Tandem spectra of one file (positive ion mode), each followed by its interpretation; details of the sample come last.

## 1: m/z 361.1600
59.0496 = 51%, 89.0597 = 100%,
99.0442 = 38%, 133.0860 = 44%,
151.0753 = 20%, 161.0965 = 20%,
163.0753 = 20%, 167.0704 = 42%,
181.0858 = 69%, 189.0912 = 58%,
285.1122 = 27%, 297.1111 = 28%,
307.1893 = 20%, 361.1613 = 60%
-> The ion at 181.0858 would be the monomer if this is a proton-bound dimer. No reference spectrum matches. Formula candidates: C15H25N2O8+ (86% of fragment height). By mass alone: 133.0860 C6H13O3+, 99.0442 C5H7O2+, 89.0597 C4H9O2+, 59.0496 C3H7O+. tR 3.0 min.

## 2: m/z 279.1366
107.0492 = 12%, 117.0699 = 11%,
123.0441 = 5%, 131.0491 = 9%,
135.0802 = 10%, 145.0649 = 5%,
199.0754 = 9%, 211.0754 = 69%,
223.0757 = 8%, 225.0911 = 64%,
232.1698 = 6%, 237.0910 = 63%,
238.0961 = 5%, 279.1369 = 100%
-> Tentatively Oc1ccc2cc1Oc1ccc(cc1)CCC=CC=CC2 or a related isomer (C19H18O2, [M+H]+). (p = 0.51). tR 3.1 min.
Fragment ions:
  m/z 279.1369 C19H19O2+ precursor
  m/z 237.0910 C16H13O2+ (C3H6 lost)
  m/z 225.0911 C15H13O2+ (C4H6 lost)
  m/z 223.0757 C15H11O2+ (C4H8 lost)
  m/z 211.0754 C14H11O2+ (C5H8 lost)
  m/z 199.0754 C13H11O2+ (C6H8 lost)
  m/z 145.0649 C10H9O+
  m/z 135.0802 C9H11O+
  m/z 131.0491 C9H7O+
  m/z 123.0441 C7H7O2+
  m/z 117.0699 C9H9+
  m/z 107.0492 C7H7O+
Ranked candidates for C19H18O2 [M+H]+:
  0.41 Oc1ccc2cc1Oc1ccc(cc1)CCC=CC=CC2
  0.03 Oc1ccc2cc1-c1cc(ccc1O)CCC=CC=CC2
  0.56 none of these

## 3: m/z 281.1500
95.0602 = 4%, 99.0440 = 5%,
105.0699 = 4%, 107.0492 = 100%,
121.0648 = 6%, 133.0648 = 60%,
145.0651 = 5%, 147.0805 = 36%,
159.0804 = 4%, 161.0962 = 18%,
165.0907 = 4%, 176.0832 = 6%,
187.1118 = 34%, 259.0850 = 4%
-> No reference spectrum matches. Formula candidates: C14H21N2O4+ (97% of fragment height). By mass alone: 107.0492 C7H7O+. tR 3.2 min.

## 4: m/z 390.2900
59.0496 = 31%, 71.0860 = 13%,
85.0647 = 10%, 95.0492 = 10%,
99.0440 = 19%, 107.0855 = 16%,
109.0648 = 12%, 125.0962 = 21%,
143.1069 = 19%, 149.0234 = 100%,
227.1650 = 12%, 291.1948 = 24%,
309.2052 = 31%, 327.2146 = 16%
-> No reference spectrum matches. No confident formula. By mass alone: 143.1069 C8H15O2+, 125.0962 C8H13O+, 107.0855 C8H11+, 95.0492 C6H7O+, 71.0860 C5H11+, 59.0496 C3H7O+. tR 3.0 min.

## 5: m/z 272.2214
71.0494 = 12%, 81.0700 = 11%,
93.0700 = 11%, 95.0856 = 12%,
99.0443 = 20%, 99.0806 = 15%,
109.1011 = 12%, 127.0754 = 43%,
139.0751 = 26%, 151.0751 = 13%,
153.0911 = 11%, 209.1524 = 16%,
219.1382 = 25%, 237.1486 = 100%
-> C15H30NO3+; most likely C15H26O3 as [M+NH4]+. No structure assigned. tR 3.1 min.

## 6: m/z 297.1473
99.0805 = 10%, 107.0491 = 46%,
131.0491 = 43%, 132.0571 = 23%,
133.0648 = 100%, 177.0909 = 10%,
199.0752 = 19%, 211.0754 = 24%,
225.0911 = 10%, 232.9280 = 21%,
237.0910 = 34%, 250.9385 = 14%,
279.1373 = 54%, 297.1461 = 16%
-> Best ion formula, uncertain: C19H21O3+. This scan alone may not settle the call. (p = 0.74). tR 2.9 min.
Fragment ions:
  m/z 297.1461 C19H21O3+ precursor
  m/z 279.1373 C19H19O2+ (H2O lost)
  m/z 237.0910 C16H13O2+ (C3H8O lost)
  m/z 225.0911 C15H13O2+ (C4H8O lost)
  m/z 211.0754 C14H11O2+ (C5H10O lost)
  m/z 199.0752 C13H11O2+ (C6H10O lost)
  m/z 177.0909 C11H13O2+
  m/z 133.0648 C9H9O+
  m/z 132.0571 C9H8O+•
  m/z 131.0491 C9H7O+
  m/z 107.0491 C7H7O+
  m/z 99.0805 C6H11O+

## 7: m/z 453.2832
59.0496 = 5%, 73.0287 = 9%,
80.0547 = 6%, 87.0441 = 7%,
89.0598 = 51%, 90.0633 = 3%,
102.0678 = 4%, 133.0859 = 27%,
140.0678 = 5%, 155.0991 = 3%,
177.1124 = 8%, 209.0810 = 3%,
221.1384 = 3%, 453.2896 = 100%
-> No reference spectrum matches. Formula candidates: C25H41O7+ (71% of fragment height). By mass alone: 89.0598 C4H9O2+, 87.0441 C4H7O2+, 73.0287 C3H5O2+, 59.0496 C3H7O+. tR 2.9 min.

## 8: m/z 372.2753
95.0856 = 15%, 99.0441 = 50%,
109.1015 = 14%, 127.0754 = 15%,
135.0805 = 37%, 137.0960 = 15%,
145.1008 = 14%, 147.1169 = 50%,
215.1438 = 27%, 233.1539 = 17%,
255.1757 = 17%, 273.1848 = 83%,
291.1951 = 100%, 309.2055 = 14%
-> C20H38NO5+; most likely C20H34O5 as [M+NH4]+. No structure assigned. This scan alone may not settle the call. (p = 0.77). tR 3.2 min.
Fragment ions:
  m/z 309.2055 C18H29O4+ (C2H9NO lost)
  m/z 291.1951 C18H27O3+ (C2H11NO2 lost)
  m/z 273.1848 C18H25O2+ (C2H13NO3 lost)
  m/z 255.1757 C18H23O+
  m/z 147.1169 C11H15+
  m/z 145.1008 C11H13+
  m/z 137.0960 C9H13O+
  m/z 135.0805 C9H11O+
  m/z 127.0754 C7H11O2+
  m/z 109.1015 C8H13+
  m/z 99.0441 C5H7O2+
  m/z 95.0856 C7H11+

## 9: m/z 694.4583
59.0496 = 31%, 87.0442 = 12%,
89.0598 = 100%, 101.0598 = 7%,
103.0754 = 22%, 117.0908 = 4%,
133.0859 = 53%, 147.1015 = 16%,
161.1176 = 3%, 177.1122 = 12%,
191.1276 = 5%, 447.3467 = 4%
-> C31H68NO15+; most likely C31H64O15 as [M+NH4]+. No structure assigned. Class: Organooxygen compounds. (p = 0.85). tR 3.0 min.
Fragment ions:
  m/z 191.1276 C9H19O4+
  m/z 177.1122 C8H17O4+
  m/z 147.1015 C7H15O3+
  m/z 133.0859 C6H13O3+
  m/z 103.0754 C5H11O2+
  m/z 101.0598 C5H9O2+
  m/z 89.0598 C4H9O2+
  m/z 87.0442 C4H7O2+
  m/z 59.0496 C3H7O+

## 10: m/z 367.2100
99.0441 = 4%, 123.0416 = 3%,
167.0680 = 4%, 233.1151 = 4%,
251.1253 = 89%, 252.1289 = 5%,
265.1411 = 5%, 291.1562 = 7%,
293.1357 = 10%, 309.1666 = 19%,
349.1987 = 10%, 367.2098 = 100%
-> C18H32NaO6+; most likely C18H32O6 as [M+Na]+. No structure assigned. (p = 0.88). tR 3.0 min.
Fragment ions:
  m/z 367.2098 C18H32NaO6+ precursor
  m/z 349.1987 C18H30NaO5+ (H2O lost)
  m/z 309.1666 C15H26NaO5+ (C3H6O lost)
  m/z 293.1357 C14H22NaO5+ (C4H10O lost)
  m/z 291.1562 C15H24NaO4+ (C3H8O2 lost)
  m/z 265.1411 C13H22NaO4+
  m/z 251.1253 C12H20NaO4+
  m/z 233.1151 C12H18NaO3+
  m/z 167.0680 C7H12NaO3+
  m/z 99.0441 C5H7O2+

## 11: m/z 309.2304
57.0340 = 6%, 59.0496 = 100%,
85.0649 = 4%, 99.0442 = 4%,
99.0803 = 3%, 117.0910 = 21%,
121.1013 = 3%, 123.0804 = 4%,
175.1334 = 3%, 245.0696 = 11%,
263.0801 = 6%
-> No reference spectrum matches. No confident formula. By mass alone: 59.0496 C3H7O+, 57.0340 C3H5O+. tR 2.8 min.

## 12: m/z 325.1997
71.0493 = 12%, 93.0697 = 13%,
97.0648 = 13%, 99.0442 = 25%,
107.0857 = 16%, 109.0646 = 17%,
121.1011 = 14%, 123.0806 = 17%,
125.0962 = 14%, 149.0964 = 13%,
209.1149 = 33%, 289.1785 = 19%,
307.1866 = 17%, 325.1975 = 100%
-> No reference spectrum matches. No confident formula. Precursor loses 2 H2O to 289.1785. By mass alone: 149.0964 C10H13O+, 125.0962 C8H13O+, 123.0806 C8H11O+, 121.1011 C9H13+, 107.0857 C8H11+, 99.0442 C5H7O2+, 93.0697 C7H9+, 71.0493 C4H7O+. tR 3.1 min.

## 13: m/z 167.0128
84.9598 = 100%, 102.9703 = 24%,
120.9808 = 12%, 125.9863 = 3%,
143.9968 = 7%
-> Reads as inorganic or metal-containing ion. (p = 0.80). tR 3.1 min.

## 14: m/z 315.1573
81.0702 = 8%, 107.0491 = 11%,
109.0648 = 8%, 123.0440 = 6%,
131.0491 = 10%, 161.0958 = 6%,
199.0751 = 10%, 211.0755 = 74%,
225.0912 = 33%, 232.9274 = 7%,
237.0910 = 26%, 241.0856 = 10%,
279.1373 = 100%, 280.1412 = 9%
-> C19H23O4+; most likely C19H22O4 as [M+H]+. No structure assigned. (p = 0.88). tR 3.1 min.
Fragment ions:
  m/z 279.1373 C19H19O2+ (2 H2O lost)
  m/z 241.0856 C15H13O3+ (C4H10O lost)
  m/z 237.0910 C16H13O2+ (C3H10O2 lost)
  m/z 225.0912 C15H13O2+ (C4H10O2 lost)
  m/z 211.0755 C14H11O2+
  m/z 199.0751 C13H11O2+
  m/z 161.0958 C11H13O+
  m/z 131.0491 C9H7O+
  m/z 123.0440 C7H7O2+
  m/z 109.0648 C7H9O+
  m/z 107.0491 C7H7O+
  m/z 81.0702 C6H9+
Ranked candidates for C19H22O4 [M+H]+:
  0.16 Oc1ccc2cc1Oc1ccc(cc1)CCC(O)CC(O)CC2
  0.05 Oc1ccc2cc1Oc1ccc(cc1)CCCCC(O)C(O)C2 (in silico)
  0.79 none of these

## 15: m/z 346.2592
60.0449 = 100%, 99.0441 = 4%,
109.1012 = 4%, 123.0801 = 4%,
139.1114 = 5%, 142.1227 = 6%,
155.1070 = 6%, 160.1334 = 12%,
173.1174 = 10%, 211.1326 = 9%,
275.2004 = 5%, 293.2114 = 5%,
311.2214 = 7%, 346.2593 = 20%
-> Best ion formula, uncertain: C18H36NO5+. (p = 0.84). tR 3.2 min.
Fragment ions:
  m/z 346.2593 C18H36NO5+ precursor
  m/z 311.2214 C18H31O4+ (H2O + NH3 lost)
  m/z 293.2114 C18H29O3+ (2 H2O + NH3 lost)
  m/z 275.2004 C18H27O2+ (H9NO3 lost)
  m/z 173.1174 C9H17O3+
  m/z 160.1334 C8H18NO2+
  m/z 155.1070 C9H15O2+
  m/z 142.1227 C8H16NO+
  m/z 139.1114 C9H15O+
  m/z 123.0801 C8H11O+
  m/z 109.1012 C8H13+
  m/z 99.0441 C5H7O2+
  m/z 60.0449 C2H6NO+

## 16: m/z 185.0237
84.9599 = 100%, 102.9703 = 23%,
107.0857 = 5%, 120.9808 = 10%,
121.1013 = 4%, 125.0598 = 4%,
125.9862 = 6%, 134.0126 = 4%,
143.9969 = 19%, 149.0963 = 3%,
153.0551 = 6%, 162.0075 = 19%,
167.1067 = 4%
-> Reads as calcium adduct ion (CaC5H9N2O3+). (p = 0.93). tR 2.8 min.

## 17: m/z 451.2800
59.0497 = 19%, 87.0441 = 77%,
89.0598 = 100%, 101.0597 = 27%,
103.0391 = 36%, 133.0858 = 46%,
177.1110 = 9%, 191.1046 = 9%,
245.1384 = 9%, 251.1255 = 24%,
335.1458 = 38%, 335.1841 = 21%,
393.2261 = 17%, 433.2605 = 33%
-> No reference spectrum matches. No confident formula. By mass alone: 103.0391 C4H7O3+, 89.0598 C4H9O2+, 87.0441 C4H7O2+, 59.0497 C3H7O+. tR 3.2 min.

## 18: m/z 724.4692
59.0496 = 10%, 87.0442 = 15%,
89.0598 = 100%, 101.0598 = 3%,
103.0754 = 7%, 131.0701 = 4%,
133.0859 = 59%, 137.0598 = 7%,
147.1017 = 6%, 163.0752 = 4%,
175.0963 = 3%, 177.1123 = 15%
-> Best ion formula, uncertain: C32H70NO16+. (p = 0.59). tR 2.9 min.
Fragment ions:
  m/z 177.1123 C8H17O4+
  m/z 147.1017 C7H15O3+
  m/z 137.0598 C8H9O2+
  m/z 133.0859 C6H13O3+
  m/z 103.0754 C5H11O2+
  m/z 89.0598 C4H9O2+
  m/z 87.0442 C4H7O2+
  m/z 59.0496 C3H7O+
Ranked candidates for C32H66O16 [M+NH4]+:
  0.11 OCCOCCOCCOCCOCCOCCOCCOCCCCOCCOCCOCCOCCOCCOCCOCCO (in silico)
  0.04 CCOCCOCCOCCOCCOCCOCCOCCOCCOCCOCCOCCOCCOCCOCCOCCO
  0.85 none of these

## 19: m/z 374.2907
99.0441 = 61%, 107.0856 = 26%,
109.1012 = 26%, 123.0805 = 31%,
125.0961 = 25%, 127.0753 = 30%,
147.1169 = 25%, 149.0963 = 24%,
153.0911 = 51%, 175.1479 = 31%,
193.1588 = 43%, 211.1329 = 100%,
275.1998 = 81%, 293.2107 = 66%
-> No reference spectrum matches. Formula candidates: C20H40NO5+ (92% of fragment height). Under C20H40NO5+: assigned ions: 293.2107 C18H29O3+, 275.1998 C18H27O2+, 193.1588 C13H21O+, 175.1479 C13H19+, 153.0911 C9H13O2+, 149.0963 C10H13O+, 147.1169 C11H15+, 127.0753 C7H11O2+, 125.0961 C8H13O+, 123.0805 C8H11O+, 109.1012 C8H13+, 107.0856 C8H11+, 99.0441 C5H7O2+. tR 3.0 min.

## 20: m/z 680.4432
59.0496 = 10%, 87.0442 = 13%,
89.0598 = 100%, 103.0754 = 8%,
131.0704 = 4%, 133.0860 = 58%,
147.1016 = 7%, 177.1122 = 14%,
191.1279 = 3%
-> C30H66NO15+; most likely C30H62O15 as [M+NH4]+. No structure assigned. Class: Organooxygen compounds. (p = 0.87). tR 2.8 min.
Fragment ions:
  m/z 177.1122 C8H17O4+
  m/z 147.1016 C7H15O3+
  m/z 133.0860 C6H13O3+
  m/z 103.0754 C5H11O2+
  m/z 89.0598 C4H9O2+
  m/z 87.0442 C4H7O2+
  m/z 59.0496 C3H7O+
Ranked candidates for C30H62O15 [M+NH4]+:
  0.43 CCOCCOCCOCCOCCOCCOCCOCCOCCOCCOCCOCCOCCOCCOCCO
  0.17 OCCOCCOCCOCCOCCOCCOCCCCOCCOCCOCCOCCOCCOCCOCCO
  0.40 none of these

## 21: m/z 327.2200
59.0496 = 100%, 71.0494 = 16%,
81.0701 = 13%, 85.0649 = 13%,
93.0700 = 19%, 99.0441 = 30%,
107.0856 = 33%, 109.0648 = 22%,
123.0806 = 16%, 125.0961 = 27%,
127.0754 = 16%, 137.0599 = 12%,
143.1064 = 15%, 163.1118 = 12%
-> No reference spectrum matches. No confident formula. By mass alone: 123.0806 C8H11O+, 107.0856 C8H11+, 99.0441 C5H7O2+, 93.0700 C7H9+, 85.0649 C5H9O+, 81.0701 C6H9+, 71.0494 C4H7O+, 59.0496 C3H7O+. tR 3.0 min.

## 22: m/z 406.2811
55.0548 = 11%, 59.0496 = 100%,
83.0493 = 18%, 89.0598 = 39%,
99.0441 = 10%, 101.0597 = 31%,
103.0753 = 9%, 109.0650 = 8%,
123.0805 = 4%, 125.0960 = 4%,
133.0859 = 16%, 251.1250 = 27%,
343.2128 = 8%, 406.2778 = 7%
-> C20H40NO7+; most likely C20H36O7 as [M+NH4]+. No structure assigned. (p = 0.76). tR 3.2 min.
Fragment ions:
  m/z 406.2778 C20H40NO7+ precursor
  m/z 343.2128 C18H31O6+ (C2H9NO lost)
  m/z 133.0859 C6H13O3+
  m/z 125.0960 C8H13O+
  m/z 123.0805 C8H11O+
  m/z 109.0650 C7H9O+
  m/z 103.0753 C5H11O2+
  m/z 101.0597 C5H9O2+
  m/z 99.0441 C5H7O2+
  m/z 89.0598 C4H9O2+
  m/z 83.0493 C5H7O+
  m/z 59.0496 C3H7O+
  m/z 55.0548 C4H7+

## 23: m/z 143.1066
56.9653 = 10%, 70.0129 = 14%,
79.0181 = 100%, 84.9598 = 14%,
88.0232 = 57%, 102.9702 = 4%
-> Ion formula C8H15O2+; adduct and structure open. Another ion of the same compound would help confirm this. Much of the strong signal is not assigned to this ion. tR 3.0 min.

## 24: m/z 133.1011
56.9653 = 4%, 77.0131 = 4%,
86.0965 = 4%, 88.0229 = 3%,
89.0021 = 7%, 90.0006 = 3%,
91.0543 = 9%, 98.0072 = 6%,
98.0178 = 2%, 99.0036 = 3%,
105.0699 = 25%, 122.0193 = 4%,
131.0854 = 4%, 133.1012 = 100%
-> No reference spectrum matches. No confident formula. Precursor loses C2H4 to 105.0699, C3H6 to 91.0543. By mass alone: 131.0854 C10H11+, 105.0699 C8H9+, 91.0543 C7H7+. tR 3.2 min.

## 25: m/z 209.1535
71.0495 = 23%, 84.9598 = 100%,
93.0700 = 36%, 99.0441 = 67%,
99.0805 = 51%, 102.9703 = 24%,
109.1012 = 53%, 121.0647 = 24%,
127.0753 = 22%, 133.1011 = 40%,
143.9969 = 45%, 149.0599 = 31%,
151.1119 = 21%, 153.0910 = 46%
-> C13H21O2+; most likely C13H20O2 as [M+H]+. No structure assigned. (p = 0.80). tR 3.0 min.
Fragment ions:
  m/z 153.0910 C9H13O2+ (C4H8 lost)
  m/z 151.1119 C10H15O+ (C3H6O lost)
  m/z 133.1011 C10H13+ (C3H8O2 lost)
  m/z 127.0753 C7H11O2+ (C6H10 lost)
  m/z 121.0647 C8H9O+ (C5H12O lost)
  m/z 109.1012 C8H13+
  m/z 99.0805 C6H11O+
  m/z 99.0441 C5H7O2+
  m/z 93.0700 C7H9+
  m/z 71.0495 C4H7O+
Ranked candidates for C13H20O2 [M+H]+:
  0.10 CC(=O)C=CC12OC1(C)CCCC2(C)C
  0.06 CC(=O)C=CC1C(C)=CC(O)CC1(C)C
  0.84 none of these

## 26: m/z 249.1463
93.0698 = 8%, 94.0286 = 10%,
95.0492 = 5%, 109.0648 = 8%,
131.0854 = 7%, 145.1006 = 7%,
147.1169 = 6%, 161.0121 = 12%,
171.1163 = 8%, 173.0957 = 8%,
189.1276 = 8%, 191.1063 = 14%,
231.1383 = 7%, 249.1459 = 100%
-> C13H22NaO3+; most likely C13H22O3 as [M+Na]+. No structure assigned. Another ion of the same compound would help confirm this. (p = 0.84). tR 3.0 min.
Fragment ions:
  m/z 249.1459 C13H22NaO3+ precursor
  m/z 189.1276 C13H17O+ (H5NaO2 lost)
  m/z 171.1163 C13H15+ (H7NaO3 lost)
  m/z 147.1169 C11H15+
  m/z 145.1006 C11H13+
  m/z 131.0854 C10H11+
  m/z 109.0648 C7H9O+
  m/z 95.0492 C6H7O+
  m/z 93.0698 C7H9+

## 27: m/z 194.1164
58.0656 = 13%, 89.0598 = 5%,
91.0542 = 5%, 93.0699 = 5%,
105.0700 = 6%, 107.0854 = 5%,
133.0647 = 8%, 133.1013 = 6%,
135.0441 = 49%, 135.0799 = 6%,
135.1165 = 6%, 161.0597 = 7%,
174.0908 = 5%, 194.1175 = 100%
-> Best ion formula, uncertain: C11H16NO2+. (p = 0.76). tR 2.8 min.
Fragment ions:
  m/z 194.1175 C11H16NO2+ precursor
  m/z 135.1165 C10H15+ (CHNO2 lost)
  m/z 135.0799 C9H11O+ (C2H5NO lost)
  m/z 135.0441 C8H7O2+ (C3H9N lost)
  m/z 133.1013 C10H13+ (CH3NO2 lost)
  m/z 133.0647 C9H9O+ (C2H7NO lost)
  m/z 107.0854 C8H11+ (C3H5NO2 lost)
  m/z 105.0700 C8H9+ (C3H7NO2 lost)
  m/z 93.0699 C7H9+
  m/z 91.0542 C7H7+
  m/z 58.0656 C3H8N+

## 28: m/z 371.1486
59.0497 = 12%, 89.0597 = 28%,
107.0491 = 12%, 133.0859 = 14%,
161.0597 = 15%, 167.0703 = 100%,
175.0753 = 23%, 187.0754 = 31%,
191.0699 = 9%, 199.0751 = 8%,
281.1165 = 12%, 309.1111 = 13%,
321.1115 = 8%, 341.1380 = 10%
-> C21H23O6+; most likely C21H22O6 as [M+H]+. No structure assigned. (p = 0.88). tR 3.0 min.
Fragment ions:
  m/z 341.1380 C20H21O5+ (CH2O lost)
  m/z 321.1115 C20H17O4+ (CH6O2 lost)
  m/z 309.1111 C19H17O4+ (C2H6O2 lost)
  m/z 281.1165 C18H17O3+ (C3H6O3 lost)
  m/z 199.0751 C13H11O2+
  m/z 191.0699 C11H11O3+
  m/z 187.0754 C12H11O2+
  m/z 175.0753 C11H11O2+
  m/z 167.0703 C9H11O3+
  m/z 161.0597 C10H9O2+
  m/z 107.0491 C7H7O+
  m/z 59.0497 C3H7O+

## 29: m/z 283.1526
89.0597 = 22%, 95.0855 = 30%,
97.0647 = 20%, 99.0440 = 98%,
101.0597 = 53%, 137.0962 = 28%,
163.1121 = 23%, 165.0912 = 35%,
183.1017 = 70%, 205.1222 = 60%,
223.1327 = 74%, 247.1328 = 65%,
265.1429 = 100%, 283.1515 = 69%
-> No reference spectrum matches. Formula candidates: C15H23O5+ (100% of fragment height). Under C15H23O5+: peaks explained: 265.1429 C15H21O4+, 247.1328 C15H19O3+, 223.1327 C13H19O3+, 205.1222 C13H17O2+, 183.1017 C10H15O3+, 165.0912 C10H13O2+, 163.1121 C11H15O+, 137.0962 C9H13O+, 101.0597 C5H9O2+, 99.0440 C5H7O2+, 97.0647 C6H9O+, 95.0855 C7H11+, 89.0597 C4H9O2+. Precursor loses H2O to 265.1429, 2 H2O to 247.1328, C2H4O2 to 223.1327. tR 3.0 min.

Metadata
Source: Homo sapiens
MS platform: Q Exactive
Method: C18 positive ESI, Q Exactive
Material: anal region
Clinical group: healthy
Extract: ethanol-water (9:1)
Data set: Amerindians UrbanizationGradient
